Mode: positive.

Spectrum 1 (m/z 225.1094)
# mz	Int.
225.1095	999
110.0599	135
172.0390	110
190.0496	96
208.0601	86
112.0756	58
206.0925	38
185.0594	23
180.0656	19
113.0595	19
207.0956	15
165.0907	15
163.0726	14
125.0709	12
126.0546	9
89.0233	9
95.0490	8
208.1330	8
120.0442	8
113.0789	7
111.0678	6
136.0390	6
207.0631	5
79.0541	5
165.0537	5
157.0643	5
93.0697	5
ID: Ion formula probably C10H18NaO4+. A better scan would help confirm this. Elutes at 1.7 min.

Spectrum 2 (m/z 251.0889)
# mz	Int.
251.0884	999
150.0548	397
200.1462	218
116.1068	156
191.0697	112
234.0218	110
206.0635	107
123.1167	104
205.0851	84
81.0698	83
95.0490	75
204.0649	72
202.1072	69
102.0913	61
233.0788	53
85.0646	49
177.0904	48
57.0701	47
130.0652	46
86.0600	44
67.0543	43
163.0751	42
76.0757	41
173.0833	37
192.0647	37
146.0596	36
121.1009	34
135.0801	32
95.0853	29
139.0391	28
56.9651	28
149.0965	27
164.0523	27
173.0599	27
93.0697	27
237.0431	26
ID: Ion formula probably C11H16NaO5+. This ion alone may not settle the call. Elutes at 1.6 min.

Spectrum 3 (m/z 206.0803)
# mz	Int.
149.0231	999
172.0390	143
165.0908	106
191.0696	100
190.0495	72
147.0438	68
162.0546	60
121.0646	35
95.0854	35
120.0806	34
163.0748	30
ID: Tentative formulas, best first: C11H12NO3+ 0.34. Elutes at 1.6 min.

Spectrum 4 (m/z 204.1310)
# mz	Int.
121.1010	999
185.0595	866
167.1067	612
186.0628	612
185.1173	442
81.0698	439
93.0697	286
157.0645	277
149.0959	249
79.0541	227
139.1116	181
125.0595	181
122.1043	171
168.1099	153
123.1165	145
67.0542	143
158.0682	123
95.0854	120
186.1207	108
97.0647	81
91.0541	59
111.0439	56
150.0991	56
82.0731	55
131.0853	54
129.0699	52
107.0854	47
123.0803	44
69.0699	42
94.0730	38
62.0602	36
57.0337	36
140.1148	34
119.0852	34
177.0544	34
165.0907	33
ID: Ion C10H19O4+, likely [M+H]+ of C10H18O4; structure open. The selected precursor is its M+1 isotope peak. Confidence 0.85. Elutes at 1.7 min.

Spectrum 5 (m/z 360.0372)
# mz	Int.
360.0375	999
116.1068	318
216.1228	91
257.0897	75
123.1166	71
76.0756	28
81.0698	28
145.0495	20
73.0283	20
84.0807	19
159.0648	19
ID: Tentative formulas, best first: C12H17ClNNaO6P+ 0.19. Low-mass fragments fit 159.0648 C7H11O4+, 145.0495 C6H9O4+, 123.1166 C9H15+, 116.1068 C6H14NO+, 84.0807 C5H10N+, 81.0698 C6H9+, 76.0756 C3H10NO+, 73.0283 C3H5O2+. Elutes at 1.6 min.

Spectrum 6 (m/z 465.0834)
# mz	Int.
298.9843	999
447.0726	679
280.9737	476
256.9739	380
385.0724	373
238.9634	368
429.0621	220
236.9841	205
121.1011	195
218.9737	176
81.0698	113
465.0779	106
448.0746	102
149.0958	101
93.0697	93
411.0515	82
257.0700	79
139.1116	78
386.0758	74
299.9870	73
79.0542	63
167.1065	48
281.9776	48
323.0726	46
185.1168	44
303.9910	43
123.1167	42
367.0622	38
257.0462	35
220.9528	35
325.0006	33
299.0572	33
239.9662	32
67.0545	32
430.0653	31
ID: Tentative formulas, best first: C21H21O10S+ 0.35; C16H22ClN4O8S+ 0.29; C15H22N4O9PS+ 0.17. Precursor loses H2O to 447.0726, 2 H2O to 429.0621. Low-mass fragments fit 149.0958 C10H13O+, 139.1116 C9H15O+, 121.1011 C9H13+, 93.0697 C7H9+, 81.0698 C6H9+, 79.0542 C6H7+. Elutes at 1.7 min.

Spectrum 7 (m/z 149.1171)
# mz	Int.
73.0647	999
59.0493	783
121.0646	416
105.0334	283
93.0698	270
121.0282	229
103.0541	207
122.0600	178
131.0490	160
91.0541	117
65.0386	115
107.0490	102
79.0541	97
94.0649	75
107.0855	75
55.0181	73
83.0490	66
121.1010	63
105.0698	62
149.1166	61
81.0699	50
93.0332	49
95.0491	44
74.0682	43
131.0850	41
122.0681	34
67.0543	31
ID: Ion C7H17O3+, likely [M+H]+ of C7H16O3; structure open. Elutes at 1.6 min.

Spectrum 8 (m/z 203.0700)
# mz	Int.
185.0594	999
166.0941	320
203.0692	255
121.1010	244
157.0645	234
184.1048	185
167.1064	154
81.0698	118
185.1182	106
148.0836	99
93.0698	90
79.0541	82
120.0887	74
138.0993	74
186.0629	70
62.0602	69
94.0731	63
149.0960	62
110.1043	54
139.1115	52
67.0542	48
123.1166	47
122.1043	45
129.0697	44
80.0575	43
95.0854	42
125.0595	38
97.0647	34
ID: Ion formula probably C12H11O3+. Confidence 0.83. Elutes at 1.6 min.
Peak formulas, by exact mass: m/z 67.0542 C5H7+ | m/z 79.0541 C6H7+ | m/z 129.0697 C10H9+ (loss of C2H2O3) | m/z 157.0645 C11H9O+ (loss of CH2O2) | m/z 185.0594 C12H9O2+ (loss of H2O) | m/z 203.0692 C12H11O3+ (precursor)

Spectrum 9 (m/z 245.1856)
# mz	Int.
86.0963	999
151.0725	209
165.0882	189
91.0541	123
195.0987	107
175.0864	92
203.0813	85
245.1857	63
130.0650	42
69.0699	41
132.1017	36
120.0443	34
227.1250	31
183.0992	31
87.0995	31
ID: Tentatively H-Leu-Ile-OH, CCC(C)C(NC(=O)C(N)CC(C)C)C(=O)O or a related isomer (C12H24N2O3, [M+H]+). Likely class: Carboxylic acids and derivatives. Confidence 0.56. Elutes at 1.6 min.
Peak formulas, by exact mass: m/z 69.0699 C5H9+ | m/z 86.0963 C5H12N+ | m/z 91.0541 C7H7+ | m/z 130.0650 C9H8N+ | m/z 245.1857 C12H25N2O3+ (precursor)
Structure candidates for C12H24N2O3 [M+H]+, most likely first: Isoleucylisoleucine, CCC(C)C(N)C(=O)NC(C(=O)O)C(C)CC (9%) | H-Leu-Ile-OH, CCC(C)C(NC(=O)C(N)CC(C)C)C(=O)O (8%) | Leucylleucine, CC(C)CC(N)C(=O)NC(CC(C)C)C(=O)O (7%) | H-Ile-Leu-OH, CCC(C)C(N)C(=O)NC(CC(C)C)C(=O)O (5%) | none of these (71%)

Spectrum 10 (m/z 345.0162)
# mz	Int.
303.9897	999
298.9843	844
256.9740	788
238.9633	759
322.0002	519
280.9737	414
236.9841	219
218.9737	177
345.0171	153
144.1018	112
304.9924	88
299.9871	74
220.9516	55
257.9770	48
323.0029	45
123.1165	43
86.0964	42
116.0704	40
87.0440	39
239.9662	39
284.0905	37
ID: Likely inorganic or metal-containing ion. Confidence 0.80. Elutes at 1.6 min.

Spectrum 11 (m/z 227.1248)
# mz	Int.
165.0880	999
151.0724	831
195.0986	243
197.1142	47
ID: Ion formula probably C8H15N6O2+. This ion alone may not settle the call. Confidence 0.60. Elutes at 1.6 min.
Peak formulas, by exact mass: m/z 165.0880 C6H9N6+ (loss of C2H6O2) | m/z 195.0986 C7H11N6O+ (loss of CH4O) | m/z 197.1142 C7H13N6O+ (loss of CH2O)

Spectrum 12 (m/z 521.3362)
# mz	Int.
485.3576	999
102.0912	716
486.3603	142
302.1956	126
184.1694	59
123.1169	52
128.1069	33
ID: Low-mass fragments fit 123.1169 C9H15+, 102.0912 C5H12NO+. Elutes at 1.6 min.

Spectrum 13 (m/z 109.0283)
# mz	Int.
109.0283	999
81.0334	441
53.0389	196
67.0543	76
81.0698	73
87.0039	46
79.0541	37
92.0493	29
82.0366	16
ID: Tentatively 5-Hydroxymethyl-2-furancarboxaldehyde, O=Cc1ccc(CO)o1 or a related isomer (C6H6O3, [M+H-H2O]+). Confidence 0.54. Elutes at 1.7 min.
Peak formulas, by exact mass: m/z 53.0389 C4H5+ (loss of C2O2) | m/z 81.0334 C5H5O+ (loss of CO) | m/z 109.0283 C6H5O2+ (precursor)
Structure candidates, most likely first: 5-Hydroxymethyl-2-furancarboxaldehyde, O=Cc1ccc(CO)o1 as [M+H-H2O]+ (27%) | 1,4-benzoquinone, O=C1C=CC(=O)C=C1 as [M+H]+ (4%) | none of these (69%)

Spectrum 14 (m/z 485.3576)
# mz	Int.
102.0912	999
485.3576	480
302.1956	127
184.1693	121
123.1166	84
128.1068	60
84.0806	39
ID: [M+H]+ of C26H48N2O6, probably CC1(C)CC(OC(=O)CCC(=O)OC2CC(C)(C)N(CCO)C(C)(C)C2)CC(C)(C)N1CCO. Likely class: Piperidines. Confidence 0.72. Elutes at 1.6 min.
Peak formulas, by exact mass: m/z 102.0912 C5H12NO+ | m/z 123.1166 C9H15+ | m/z 128.1068 C7H14NO+ | m/z 184.1693 C11H22NO+ from *C1CC(C)(C)N(CCO)C(C)(C)C1 | m/z 302.1956 C15H28NO5+ from *OC(=O)CCC(=O)OC1CC(C)(C)N(CCO)C(C)(C)C1 | m/z 485.3576 C26H49N2O6+ (precursor)
Structure candidates for C26H48N2O6 [M+H]+, most likely first: CC1(C)CC(OC(=O)CCC(=O)OC2CC(C)(C)N(CCO)C(C)(C)C2)CC(C)(C)N1CCO (72%) | CCON1C(C)(C)CC(OC(=O)CCC(=O)OC2CC(C)(C)N(OCC)C(C)(C)C2)CC1(C)C (4%) | none of these (24%)

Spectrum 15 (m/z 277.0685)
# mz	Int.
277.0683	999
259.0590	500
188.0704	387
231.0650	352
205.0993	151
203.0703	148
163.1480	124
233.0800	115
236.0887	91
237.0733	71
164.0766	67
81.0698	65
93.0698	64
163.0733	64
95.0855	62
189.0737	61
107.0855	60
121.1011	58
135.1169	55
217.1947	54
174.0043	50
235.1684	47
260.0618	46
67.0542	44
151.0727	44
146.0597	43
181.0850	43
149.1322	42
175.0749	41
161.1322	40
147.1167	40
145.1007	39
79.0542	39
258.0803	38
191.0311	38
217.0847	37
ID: Ion formula probably C12H14NaO6+. This ion alone may not settle the call. Elutes at 1.6 min.

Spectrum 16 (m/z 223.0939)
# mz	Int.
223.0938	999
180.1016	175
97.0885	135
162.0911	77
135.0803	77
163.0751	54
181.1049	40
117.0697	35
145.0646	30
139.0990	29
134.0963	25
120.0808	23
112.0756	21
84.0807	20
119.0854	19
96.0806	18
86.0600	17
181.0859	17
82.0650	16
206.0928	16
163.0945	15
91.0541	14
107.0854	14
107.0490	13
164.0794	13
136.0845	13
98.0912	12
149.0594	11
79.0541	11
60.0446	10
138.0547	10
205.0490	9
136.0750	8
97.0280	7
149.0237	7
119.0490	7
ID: Low-mass fragments fit 120.0808 C8H10N+, 112.0756 C6H10NO+, 107.0854 C8H11+, 86.0600 C4H8NO+, 84.0807 C5H10N+, 82.0650 C5H8N+, 79.0541 C6H7+, 60.0446 C2H6NO+. Elutes at 1.6 min.

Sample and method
MS platform: Q Exactive
Method: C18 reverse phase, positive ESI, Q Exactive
Run type: pooled QC
Dataset: Chemical and Genetic Fungal Diversity
Keywords: LCMS, ALTERNARIA
